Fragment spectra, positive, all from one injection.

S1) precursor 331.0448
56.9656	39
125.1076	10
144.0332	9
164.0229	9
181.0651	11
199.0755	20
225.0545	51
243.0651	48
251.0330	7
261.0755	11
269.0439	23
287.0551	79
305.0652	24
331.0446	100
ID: Precursor loses CO2 to 287.0551. Fragments with one fitting formula: 125.1076 C7H13N2+. tR 2.7 min.

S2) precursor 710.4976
59.0612	13
74.0972	25 <C4H12N+>
86.0971	16 <C5H12N+>
125.0000	9 <C2H6O4P+>
184.0734	100
185.0767	4
678.4700	19 <C35H69NO9P+ (CH4O lost)>
679.4690	4
ID: Tentative composition C36H73NO10P+. Class: Glycerophospholipids. Estimated probability 0.81. tR 2.8 min.

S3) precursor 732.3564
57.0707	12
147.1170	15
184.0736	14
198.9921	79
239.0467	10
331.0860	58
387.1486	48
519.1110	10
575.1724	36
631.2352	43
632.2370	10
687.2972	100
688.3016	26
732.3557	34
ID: Fragments with one fitting formula: 147.1170 C11H15+, 57.0707 C4H9+. tR 2.7 min.

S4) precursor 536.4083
59.0612	25
60.0816	6 <C3H10N+>
81.0705	3
86.0971	19 <C5H12N+>
88.1126	6 <C5H14N+>
104.1074	100 <C5H14NO+>
125.0000	10 <C2H6O4P+>
184.0734	20
536.4075	41 <C28H59NO6P+ (precursor)>
ID: Likely the lipid LPC O-20:1 (C28H58NO6P, [M+H]+). Estimated probability 0.84. tR 2.7 min.

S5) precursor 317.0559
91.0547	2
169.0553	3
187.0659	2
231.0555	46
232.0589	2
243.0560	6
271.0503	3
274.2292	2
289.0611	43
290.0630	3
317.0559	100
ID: Precursor loses CO to 289.0611, C2H2O3 to 243.0560, C3H2O3 to 231.0555. Formula candidates: C9H19O8P2+ (89% of fragment height). tR 2.6 min.

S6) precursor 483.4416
55.0551	4
57.0708	37 <C4H9+>
59.0612	100
71.0863	35 <C5H11+>
74.0971	10
81.0702	7 <C6H9+>
85.1019	23 <C6H13+>
95.0864	11 <C7H11+>
101.0604	22 <C5H9O2+>
111.0442	22 <C6H7O2+>
129.0551	19 <C6H9O3+>
147.0657	16 <C6H11O4+>
297.2428	5 <C18H33O3+ (C12H26O lost)>
403.3571	5 <C27H47O2+ (C3H12O2 lost)>
ID: C30H59O4+; most likely C30H58O4 as [M+H]+. No structure assigned. Class: Fatty Acyls. A better scan would help confirm this. Estimated probability 0.88. tR 2.9 min.
Ranked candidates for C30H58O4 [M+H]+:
bis(10-methylundecyl) hexanedioate, CC(C)CCCCCCCCCOC(=O)CCCCC(=O)OCCCCCCCCCC(C)C, p=0.19
didodecyl hexanedioate, CCCCCCCCCCCCOC(=O)CCCCC(=O)OCCCCCCCCCCCC, p=0.07
bis(2-ethyldecyl) hexanedioate, CCCCCCCCC(CC)COC(=O)CCCCC(=O)OCC(CC)CCCCCCCC, p=0.04
bis(2-butyloctyl) hexanedioate, CCCCCCC(CCCC)COC(=O)CCCCC(=O)OCC(CCCC)CCCCCC, p=0.04
other, p=0.66

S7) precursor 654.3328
57.0707	20 <C4H9+>
59.0611	41
83.0497	21 <C5H7O+>
86.0971	17
147.1174	18 <C11H15+>
184.0733	82
337.0237	53
393.0870	20 <C15H23O8P2+>
525.1807	33 <C25H35O8P2+ (C8H19N lost)>
581.2423	70 <C29H43O8P2+ (C4H11N lost)>
582.2455	22
622.4415	10
637.3056	100 <C33H51O8P2+ (NH3 lost)>
638.3072	26
ID: Tentative composition C33H54NO8P2+. Estimated probability 0.84. tR 3.0 min.

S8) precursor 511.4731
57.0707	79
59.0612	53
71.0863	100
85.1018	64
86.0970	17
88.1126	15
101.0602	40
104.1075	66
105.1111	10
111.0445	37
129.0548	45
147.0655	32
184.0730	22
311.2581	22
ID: Fragments with one fitting formula: 104.1075 C5H14NO+, 88.1126 C5H14N+, 86.0970 C5H12N+, 85.1018 C6H13+, 71.0863 C5H11+, 59.0612 C2H7N2+, 57.0707 C4H9+. tR 2.7 min.

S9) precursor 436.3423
57.0708	8 <C4H9+>
71.0863	17 <C5H11+>
149.0235	100 <C8H5O3+>
150.0270	6
167.0339	19 <C8H7O4+>
279.1591	5 <C16H23O4+ (C10H23N lost)>
ID: C26H46NO4+; most likely C26H42O4 as [M+NH4]+. No structure assigned. Class: Benzene and substituted derivatives. Estimated probability 0.92. tR 2.7 min.
Ranked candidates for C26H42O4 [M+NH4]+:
Dinonyl phthalate, CCCCCCCCCOC(=O)c1ccccc1C(=O)OCCCCCCCCC, p=0.11
Octyl decyl phthalate, CCCCCCCCCCOC(=O)c1ccccc1C(=O)OCCCCCCCC, p=0.05
1-O-heptyl 2-O-undecyl benzene-1,2-dicarboxylate, CCCCCCCCCCCOC(=O)c1ccccc1C(=O)OCCCCCCC, p=0.04
bis(2-ethylheptyl) benzene-1,2-dicarboxylate, CCCCCC(CC)COC(=O)c1ccccc1C(=O)OCC(CC)CCCCC, p=0.03
other, p=0.77

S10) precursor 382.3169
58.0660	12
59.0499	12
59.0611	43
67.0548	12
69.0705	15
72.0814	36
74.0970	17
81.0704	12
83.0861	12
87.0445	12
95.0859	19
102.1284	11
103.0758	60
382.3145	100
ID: Fragments with one fitting formula: 102.1284 C6H16N+, 95.0859 C7H11+, 87.0445 C4H7O2+, 83.0861 C6H11+, 81.0704 C6H9+, 74.0970 C4H12N+, 72.0814 C4H10N+, 69.0705 C5H9+, 67.0548 C5H7+, 59.0611 C2H7N2+, 59.0499 C3H7O+, 58.0660 C3H8N+. Formula candidates: C20H40N5O2+ (92% of fragment height). tR 2.7 min.

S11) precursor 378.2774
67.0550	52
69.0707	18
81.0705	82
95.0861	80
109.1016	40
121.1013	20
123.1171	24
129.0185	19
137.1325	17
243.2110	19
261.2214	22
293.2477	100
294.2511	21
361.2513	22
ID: Precursor loses NH3 to 361.2513. Fragments with one fitting formula: 137.1325 C10H17+, 123.1171 C9H15+, 121.1013 C9H13+, 109.1016 C8H13+, 95.0861 C7H11+, 81.0705 C6H9+, 69.0707 C5H9+, 67.0550 C5H7+. tR 2.6 min.

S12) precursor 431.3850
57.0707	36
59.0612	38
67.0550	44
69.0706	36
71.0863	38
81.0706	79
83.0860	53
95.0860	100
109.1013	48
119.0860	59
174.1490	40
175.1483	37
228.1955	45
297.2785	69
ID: Fragments with one fitting formula: 119.0860 C9H11+, 109.1013 C8H13+, 95.0860 C7H11+, 83.0860 C6H11+, 81.0706 C6H9+, 71.0863 C5H11+, 69.0706 C5H9+, 67.0550 C5H7+, 59.0612 C2H7N2+, 57.0707 C4H9+. Formula candidates: C24H51N2O4+ (96% of fragment height). tR 2.7 min.

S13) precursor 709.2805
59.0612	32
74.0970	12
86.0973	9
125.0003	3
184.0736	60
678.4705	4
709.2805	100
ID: Fragments with one fitting formula: 86.0973 C5H12N+, 74.0970 C4H12N+, 59.0612 C2H7N2+. tR 2.8 min.

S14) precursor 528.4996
57.0707	84 <C4H9+>
59.0612	88
71.0863	100 <C5H11+>
85.1018	65 <C6H13+>
88.1128	16
99.1174	9 <C7H15+>
101.0601	42 <C5H9O2+>
111.0444	39 <C6H7O2+>
129.0548	47 <C6H9O3+>
147.0653	32 <C6H11O4+>
256.2640	11 <C16H34NO+>
311.2579	50
329.2681	17 <C19H37O4+ (C13H29N lost)>
511.4756	19 <C32H63O4+ (NH3 lost)>
ID: C32H66NO4+; most likely C32H62O4 as [M+NH4]+. No structure assigned. Class: Fatty Acyls. Estimated probability 0.89. tR 2.9 min.
Ranked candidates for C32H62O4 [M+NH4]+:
bis(11-methyldodecyl) hexanedioate, CC(C)CCCCCCCCCCOC(=O)CCCCC(=O)OCCCCCCCCCCC(C)C, p=0.16
ditridecyl hexanedioate, CCCCCCCCCCCCCOC(=O)CCCCC(=O)OCCCCCCCCCCCCC, p=0.12
other, p=0.72

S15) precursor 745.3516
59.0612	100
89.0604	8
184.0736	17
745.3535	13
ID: Fragments with one fitting formula: 89.0604 C4H9O2+, 59.0612 C2H7N2+. tR 2.9 min.

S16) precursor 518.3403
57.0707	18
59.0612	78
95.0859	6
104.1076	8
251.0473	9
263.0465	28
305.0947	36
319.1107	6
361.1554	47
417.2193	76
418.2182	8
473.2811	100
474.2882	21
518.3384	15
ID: Fragments with one fitting formula: 104.1076 C5H14NO+, 95.0859 C7H11+, 59.0612 C2H7N2+, 57.0707 C4H9+. tR 2.8 min.

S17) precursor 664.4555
59.0612	12
60.0815	3
86.0971	18 <C5H12N+>
124.9999	9 <C2H6O4P+>
147.0807	3
184.0734	100
185.0765	3
664.4572	20 <C34H67NO9P+ (precursor)>
ID: Likely the lipid PC 26:1;O (C34H66NO9P, [M+H]+). Estimated probability 0.77. tR 2.6 min.

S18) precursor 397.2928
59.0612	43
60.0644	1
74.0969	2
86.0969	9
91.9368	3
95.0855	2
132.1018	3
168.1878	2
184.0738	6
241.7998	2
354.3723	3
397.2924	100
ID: Fragments with one fitting formula: 86.0969 C5H12N+, 59.0612 C2H7N2+. tR 3.0 min.

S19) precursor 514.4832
57.0708	60 <C4H9+>
59.0612	100
71.0863	65 <C5H11+>
74.0971	16
85.1018	52 <C6H13+>
88.1127	9
99.1176	9 <C7H15+>
101.0602	31 <C5H9O2+>
111.0445	32 <C6H7O2+>
129.0549	38 <C6H9O3+>
147.0653	27 <C6H11O4+>
297.2432	22
311.2582	17
497.4550	17 <C31H61O4+ (NH3 lost)>
ID: C31H64NO4+; most likely C31H60O4 as [M+NH4]+. No structure assigned. Class: Fatty Acyls. Estimated probability 0.97. tR 2.6 min.
Ranked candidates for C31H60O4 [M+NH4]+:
1-O-dodecyl 6-O-tridecyl hexanedioate, CCCCCCCCCCCCCOC(=O)CCCCC(=O)OCCCCCCCCCCCC, p=0.11
CC(C)CCCCCCCCCCOC(=O)CCCCC(=O)OCCCCCCCCCC(C)C (in silico), p=0.04
other, p=0.85

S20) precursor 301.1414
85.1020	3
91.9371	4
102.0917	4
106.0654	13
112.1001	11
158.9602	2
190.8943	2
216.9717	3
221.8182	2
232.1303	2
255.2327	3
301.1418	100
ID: Fragments with one fitting formula: 106.0654 C7H8N+, 85.1020 C6H13+. tR 2.8 min.

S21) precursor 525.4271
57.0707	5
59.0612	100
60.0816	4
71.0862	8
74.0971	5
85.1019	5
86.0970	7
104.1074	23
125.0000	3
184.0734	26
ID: Fragments with one fitting formula: 104.1074 C5H14NO+, 86.0970 C5H12N+, 74.0971 C4H12N+, 71.0862 C5H11+, 59.0612 C2H7N2+. Formula candidates: C30H57N2O5+ (89% of fragment height). tR 3.0 min.

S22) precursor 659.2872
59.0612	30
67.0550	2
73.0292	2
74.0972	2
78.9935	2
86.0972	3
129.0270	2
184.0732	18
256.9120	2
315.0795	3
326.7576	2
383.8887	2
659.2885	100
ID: Fragments with one fitting formula: 86.0972 C5H12N+, 74.0972 C4H12N+, 73.0292 C3H5O2+, 67.0550 C5H7+, 59.0612 C2H7N2+. tR 2.6 min.

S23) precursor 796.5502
60.0816	3
86.0970	20 <C5H12N+>
125.0000	9 <C2H6O4P+>
184.0734	100
185.0770	4
778.5385	13 <C44H77NO8P+ (H2O lost)>
779.5391	5
ID: C44H79NO9P+; most likely C44H78NO9P as [M+H]+. No structure assigned. Class: Glycerophospholipids. Estimated probability 0.79. tR 3.1 min.

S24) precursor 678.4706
59.0612	4
60.0816	3
86.0971	14 <C5H12N+>
125.0001	8 <C2H6O4P+>
184.0735	100
185.0767	4
637.3047	3
678.4697	17 <C35H69NO9P+ (precursor)>
ID: C35H69NO9P+; most likely C35H68NO9P as [M+H]+. No structure assigned. Class: Glycerophospholipids. Estimated probability 0.82. tR 2.6 min.

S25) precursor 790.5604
60.0815	3
86.0970	17 <C5H12N+>
124.9999	8 <C2H6O4P+>
184.0734	100
772.5450	5
790.5590	13 <C42H81NO10P+ (precursor)>
ID: A weak lead: PC 34:2;O2, C42H80NO10P, [M+H]+. Estimated probability 0.63. tR 2.7 min.

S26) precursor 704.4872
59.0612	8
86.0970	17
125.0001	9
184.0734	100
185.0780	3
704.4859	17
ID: Fragments with one fitting formula: 86.0970 C5H12N+, 59.0612 C2H7N2+. tR 2.9 min.

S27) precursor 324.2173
149.0234	100 <C8H5O3+ (C10H25NO lost)>
150.0269	6
205.0862	16
ID: [M+NH4]+ of C18H26O4; a weak lead is 2-O-(3-methylbutyl) 1-O-pentyl benzene-1,2-dicarboxylate, CCCCCOC(=O)c1ccccc1C(=O)OCCC(C)C or something close to it. Class: Benzene and substituted derivatives. Estimated probability 0.51. tR 3.1 min.

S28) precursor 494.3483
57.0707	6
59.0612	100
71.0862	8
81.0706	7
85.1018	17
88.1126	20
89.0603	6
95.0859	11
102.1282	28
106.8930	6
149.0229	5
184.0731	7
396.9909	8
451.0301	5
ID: Fragments with one fitting formula: 102.1282 C6H16N+, 95.0859 C7H11+, 89.0603 C4H9O2+, 88.1126 C5H14N+, 85.1018 C6H13+, 81.0706 C6H9+, 71.0862 C5H11+, 59.0612 C2H7N2+, 57.0707 C4H9+. tR 2.8 min.

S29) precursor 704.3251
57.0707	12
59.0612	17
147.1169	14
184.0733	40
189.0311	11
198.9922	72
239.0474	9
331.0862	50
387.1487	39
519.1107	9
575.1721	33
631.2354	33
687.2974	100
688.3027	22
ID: Fragments with one fitting formula: 147.1169 C11H15+, 59.0612 C2H7N2+, 57.0707 C4H9+. tR 2.8 min.

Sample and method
Source: Homo sapiens
Sample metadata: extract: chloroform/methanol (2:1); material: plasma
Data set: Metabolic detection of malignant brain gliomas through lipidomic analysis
Keywords: Malignant brain gliomas, Lipidomics
